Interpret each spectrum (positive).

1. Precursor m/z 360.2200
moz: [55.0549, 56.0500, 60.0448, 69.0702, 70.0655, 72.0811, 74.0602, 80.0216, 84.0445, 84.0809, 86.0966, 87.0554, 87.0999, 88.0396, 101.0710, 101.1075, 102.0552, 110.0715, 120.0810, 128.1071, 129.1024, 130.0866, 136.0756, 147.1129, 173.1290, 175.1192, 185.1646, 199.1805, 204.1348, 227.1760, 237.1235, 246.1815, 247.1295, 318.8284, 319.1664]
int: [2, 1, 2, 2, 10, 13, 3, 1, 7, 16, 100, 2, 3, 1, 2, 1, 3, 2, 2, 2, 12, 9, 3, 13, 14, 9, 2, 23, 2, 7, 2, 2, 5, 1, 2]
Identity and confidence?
By mass alone: 147.1129 C6H15N2O2+, 130.0866 C6H12NO2+, 86.0966 C5H12N+, 84.0809 C5H10N+, 84.0445 C4H6NO+, 72.0811 C4H10N+, 70.0655 C4H8N+. No formula scored well. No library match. RT 61 s.

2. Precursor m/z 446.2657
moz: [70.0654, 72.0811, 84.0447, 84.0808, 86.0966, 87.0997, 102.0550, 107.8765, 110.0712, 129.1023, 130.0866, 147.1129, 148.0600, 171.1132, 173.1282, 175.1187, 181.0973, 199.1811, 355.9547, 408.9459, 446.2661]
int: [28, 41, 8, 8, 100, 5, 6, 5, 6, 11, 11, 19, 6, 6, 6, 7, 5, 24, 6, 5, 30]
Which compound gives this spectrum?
By mass alone: 147.1129 C6H15N2O2+, 130.0866 C6H12NO2+, 110.0712 C5H8N3+, 102.0550 C4H8NO2+, 86.0966 C5H12N+, 84.0808 C5H10N+, 84.0447 C4H6NO+, 72.0811 C4H10N+, 70.0654 C4H8N+. Candidate ion formulas, none certain: C24H36N3O5+ (score 0.17, explains 83%). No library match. RT 71 s.

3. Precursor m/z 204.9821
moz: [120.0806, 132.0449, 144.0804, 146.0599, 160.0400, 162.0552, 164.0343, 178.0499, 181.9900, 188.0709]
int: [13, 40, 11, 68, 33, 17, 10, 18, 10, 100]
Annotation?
No formula scored well. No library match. RT 83 s.

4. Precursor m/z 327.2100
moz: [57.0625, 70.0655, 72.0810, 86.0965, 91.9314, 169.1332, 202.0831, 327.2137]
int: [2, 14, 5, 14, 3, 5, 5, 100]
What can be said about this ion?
By mass alone: 86.0965 C5H12N+, 72.0810 C4H10N+, 70.0655 C4H8N+. No formula scored well. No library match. RT 224 s.

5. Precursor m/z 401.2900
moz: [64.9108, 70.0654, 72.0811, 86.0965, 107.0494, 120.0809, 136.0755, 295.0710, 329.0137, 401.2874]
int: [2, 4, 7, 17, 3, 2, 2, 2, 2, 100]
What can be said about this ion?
By mass alone: 120.0809 C8H10N+, 107.0494 C7H7O+, 86.0965 C5H12N+, 72.0811 C4H10N+, 70.0654 C4H8N+. Candidate ion formulas, none certain: C23H37N4O2+ (score 0.08, explains 76%). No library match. RT 228 s.

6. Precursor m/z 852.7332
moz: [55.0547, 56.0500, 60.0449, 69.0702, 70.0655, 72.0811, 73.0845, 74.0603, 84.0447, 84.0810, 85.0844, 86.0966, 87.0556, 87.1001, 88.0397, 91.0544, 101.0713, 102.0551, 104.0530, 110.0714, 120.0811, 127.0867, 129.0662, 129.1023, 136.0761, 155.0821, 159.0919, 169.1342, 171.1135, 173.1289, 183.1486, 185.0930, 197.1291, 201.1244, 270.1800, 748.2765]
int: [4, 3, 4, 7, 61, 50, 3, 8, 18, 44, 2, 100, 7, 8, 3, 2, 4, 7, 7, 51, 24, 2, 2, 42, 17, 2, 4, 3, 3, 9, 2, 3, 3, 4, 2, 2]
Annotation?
By mass alone: 136.0761 C8H10NO+, 120.0811 C8H10N+, 102.0551 C4H8NO2+, 87.0556 C3H7N2O+, 86.0966 C5H12N+, 84.0810 C5H10N+, 84.0447 C4H6NO+, 74.0603 C3H8NO+, 72.0811 C4H10N+, 70.0655 C4H8N+, 69.0702 C5H9+. No formula scored well. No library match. RT 245 s.

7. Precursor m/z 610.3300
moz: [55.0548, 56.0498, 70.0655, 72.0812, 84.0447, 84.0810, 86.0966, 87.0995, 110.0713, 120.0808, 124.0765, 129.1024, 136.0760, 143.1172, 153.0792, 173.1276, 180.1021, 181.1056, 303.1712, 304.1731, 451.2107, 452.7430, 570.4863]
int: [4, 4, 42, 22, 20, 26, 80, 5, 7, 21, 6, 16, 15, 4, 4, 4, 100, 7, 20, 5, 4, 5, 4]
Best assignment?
By mass alone: 136.0760 C8H10NO+, 124.0765 C7H10NO+, 120.0808 C8H10N+, 110.0713 C5H8N3+, 86.0966 C5H12N+, 84.0810 C5H10N+, 84.0447 C4H6NO+, 72.0812 C4H10N+, 70.0655 C4H8N+. No formula scored well. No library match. RT 251 s.

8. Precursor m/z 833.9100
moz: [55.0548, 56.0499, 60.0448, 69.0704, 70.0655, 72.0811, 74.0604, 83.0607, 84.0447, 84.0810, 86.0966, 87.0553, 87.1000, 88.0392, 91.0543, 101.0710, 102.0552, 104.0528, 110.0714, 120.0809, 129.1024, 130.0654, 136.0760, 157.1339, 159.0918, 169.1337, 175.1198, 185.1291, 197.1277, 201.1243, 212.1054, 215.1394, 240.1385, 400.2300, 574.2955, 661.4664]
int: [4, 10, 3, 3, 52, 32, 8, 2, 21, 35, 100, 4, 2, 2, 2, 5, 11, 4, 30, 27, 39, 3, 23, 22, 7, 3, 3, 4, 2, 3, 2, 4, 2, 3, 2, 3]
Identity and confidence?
By mass alone: 159.0918 C10H11N2+, 157.1339 C8H17N2O+, 136.0760 C8H10NO+, 120.0809 C8H10N+, 102.0552 C4H8NO2+, 86.0966 C5H12N+, 84.0810 C5H10N+, 84.0447 C4H6NO+, 74.0604 C3H8NO+, 72.0811 C4H10N+, 70.0655 C4H8N+, 56.0499 C3H6N+. No formula scored well. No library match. RT 255 s.

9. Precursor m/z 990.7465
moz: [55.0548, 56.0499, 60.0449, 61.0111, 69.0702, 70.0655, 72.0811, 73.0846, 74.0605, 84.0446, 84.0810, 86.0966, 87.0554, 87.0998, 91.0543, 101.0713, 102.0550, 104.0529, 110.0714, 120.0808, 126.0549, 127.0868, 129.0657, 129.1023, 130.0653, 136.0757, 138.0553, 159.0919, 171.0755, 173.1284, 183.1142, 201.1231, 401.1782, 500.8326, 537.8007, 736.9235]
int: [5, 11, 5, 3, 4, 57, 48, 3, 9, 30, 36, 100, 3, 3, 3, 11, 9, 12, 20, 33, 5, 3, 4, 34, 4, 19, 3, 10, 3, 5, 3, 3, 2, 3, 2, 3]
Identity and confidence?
By mass alone: 159.0919 C10H11N2+, 120.0808 C8H10N+, 102.0550 C4H8NO2+, 101.0713 C4H9N2O+, 86.0966 C5H12N+, 84.0810 C5H10N+, 84.0446 C4H6NO+, 74.0605 C3H8NO+, 72.0811 C4H10N+, 70.0655 C4H8N+, 60.0449 C2H6NO+, 56.0499 C3H6N+, 55.0548 C4H7+. No formula scored well. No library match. RT 293 s.

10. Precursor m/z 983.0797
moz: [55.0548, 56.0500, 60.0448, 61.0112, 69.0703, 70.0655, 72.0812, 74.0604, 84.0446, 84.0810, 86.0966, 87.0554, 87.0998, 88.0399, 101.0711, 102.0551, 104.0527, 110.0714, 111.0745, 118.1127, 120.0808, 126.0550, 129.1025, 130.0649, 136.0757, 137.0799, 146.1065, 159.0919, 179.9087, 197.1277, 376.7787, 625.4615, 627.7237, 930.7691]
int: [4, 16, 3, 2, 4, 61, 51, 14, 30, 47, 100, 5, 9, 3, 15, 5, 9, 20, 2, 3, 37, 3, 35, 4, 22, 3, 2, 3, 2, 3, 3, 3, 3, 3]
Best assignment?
By mass alone: 129.1025 C6H13N2O+, 120.0808 C8H10N+, 102.0551 C4H8NO2+, 101.0711 C4H9N2O+, 87.0554 C3H7N2O+, 86.0966 C5H12N+, 84.0810 C5H10N+, 84.0446 C4H6NO+, 74.0604 C3H8NO+, 72.0812 C4H10N+, 70.0655 C4H8N+, 56.0500 C3H6N+. No formula scored well. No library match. RT 293 s.

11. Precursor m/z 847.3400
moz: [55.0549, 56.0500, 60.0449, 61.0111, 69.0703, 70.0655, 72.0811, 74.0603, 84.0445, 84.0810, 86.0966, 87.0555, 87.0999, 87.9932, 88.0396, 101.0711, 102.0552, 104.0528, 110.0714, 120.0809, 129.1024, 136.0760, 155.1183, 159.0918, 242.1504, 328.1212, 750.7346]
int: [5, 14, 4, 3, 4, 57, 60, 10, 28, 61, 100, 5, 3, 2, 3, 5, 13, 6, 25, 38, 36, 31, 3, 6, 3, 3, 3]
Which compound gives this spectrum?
By mass alone: 159.0918 C10H11N2+, 136.0760 C8H10NO+, 120.0809 C8H10N+, 110.0714 C5H8N3+, 102.0552 C4H8NO2+, 87.0555 C3H7N2O+, 86.0966 C5H12N+, 84.0810 C5H10N+, 84.0445 C4H6NO+, 74.0603 C3H8NO+, 72.0811 C4H10N+, 70.0655 C4H8N+, 56.0500 C3H6N+. No formula scored well. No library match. RT 305 s.

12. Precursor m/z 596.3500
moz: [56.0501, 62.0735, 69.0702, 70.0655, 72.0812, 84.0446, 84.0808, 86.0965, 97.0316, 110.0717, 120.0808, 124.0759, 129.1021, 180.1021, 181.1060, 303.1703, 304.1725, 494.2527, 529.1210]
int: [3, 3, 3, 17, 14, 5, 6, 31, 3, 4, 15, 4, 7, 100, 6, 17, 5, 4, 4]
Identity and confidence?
By mass alone: 120.0808 C8H10N+, 86.0965 C5H12N+, 84.0808 C5H10N+, 72.0812 C4H10N+, 70.0655 C4H8N+. No formula scored well. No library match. RT 309 s.

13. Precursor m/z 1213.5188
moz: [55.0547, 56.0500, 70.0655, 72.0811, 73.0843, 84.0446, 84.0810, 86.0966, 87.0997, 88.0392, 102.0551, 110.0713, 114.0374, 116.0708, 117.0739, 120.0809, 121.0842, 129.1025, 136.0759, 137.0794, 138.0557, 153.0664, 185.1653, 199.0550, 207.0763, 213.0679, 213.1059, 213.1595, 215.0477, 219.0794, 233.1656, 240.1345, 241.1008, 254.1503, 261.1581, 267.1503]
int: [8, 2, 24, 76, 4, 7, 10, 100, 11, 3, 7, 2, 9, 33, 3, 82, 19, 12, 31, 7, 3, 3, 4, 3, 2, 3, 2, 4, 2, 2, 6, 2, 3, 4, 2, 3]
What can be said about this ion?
By mass alone: 129.1025 C6H13N2O+, 120.0809 C8H10N+, 116.0708 C5H10NO2+, 102.0551 C4H8NO2+, 86.0966 C5H12N+, 84.0810 C5H10N+, 84.0446 C4H6NO+, 72.0811 C4H10N+, 70.0655 C4H8N+, 55.0547 C4H7+. No formula scored well. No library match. RT 311 s.

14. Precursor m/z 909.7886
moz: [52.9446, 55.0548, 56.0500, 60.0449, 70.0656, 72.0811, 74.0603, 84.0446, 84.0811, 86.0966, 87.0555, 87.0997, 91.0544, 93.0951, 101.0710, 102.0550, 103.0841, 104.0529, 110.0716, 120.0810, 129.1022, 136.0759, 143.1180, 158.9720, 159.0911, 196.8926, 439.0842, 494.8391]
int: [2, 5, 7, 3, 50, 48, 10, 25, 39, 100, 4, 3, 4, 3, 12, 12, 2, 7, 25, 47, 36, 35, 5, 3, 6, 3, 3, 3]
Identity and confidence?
By mass alone: 159.0911 C10H11N2+, 120.0810 C8H10N+, 102.0550 C4H8NO2+, 101.0710 C4H9N2O+, 86.0966 C5H12N+, 84.0811 C5H10N+, 84.0446 C4H6NO+, 74.0603 C3H8NO+, 72.0811 C4H10N+, 70.0656 C4H8N+, 56.0500 C3H6N+. No formula scored well. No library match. RT 323 s.

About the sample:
Organism: Mus musculus
Mass spectrometer: Q Exactive
Material: caecum
Method: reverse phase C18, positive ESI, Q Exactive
Extract: methanol-water (1:1)
Title: ABX 3D Mouse Plates 1-16
MassIVE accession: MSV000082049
